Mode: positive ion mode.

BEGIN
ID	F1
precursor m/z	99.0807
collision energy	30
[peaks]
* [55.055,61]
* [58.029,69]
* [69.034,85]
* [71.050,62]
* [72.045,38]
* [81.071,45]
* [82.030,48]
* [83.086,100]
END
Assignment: Ion formula probably C6H11O+. May be an in-source fragment. Observed at 304 s.

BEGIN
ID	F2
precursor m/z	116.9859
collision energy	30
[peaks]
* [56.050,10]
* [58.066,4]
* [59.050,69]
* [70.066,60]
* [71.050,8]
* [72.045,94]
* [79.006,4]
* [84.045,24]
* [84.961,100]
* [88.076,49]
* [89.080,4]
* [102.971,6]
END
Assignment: Neutral losses: CH4O to 84.961. Observed at 307 s.

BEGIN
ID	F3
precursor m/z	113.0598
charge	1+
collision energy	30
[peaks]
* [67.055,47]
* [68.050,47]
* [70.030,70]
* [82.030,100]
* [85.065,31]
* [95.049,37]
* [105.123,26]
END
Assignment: Ion C6H9O2+, likely [M+H]+ of C6H8O2; structure open. Observed at 307 s.

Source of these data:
Organism or sample type: Homo sapiens
Acquired on: Agilent 6545 QTOF
Sample metadata: genotype: KDM2B knockdown (shKDM2B); extract: 80% methanol; material: breast cancer cells; strain: MDA-MB-231; chromatography: Reversed phase; Agilent InfityLab Poroshell 120 SB-C18 (100 x 2.1mm, 2.7um)
Title: Transcriptional regulation of amino acid metabolism by KDM2B
Accession: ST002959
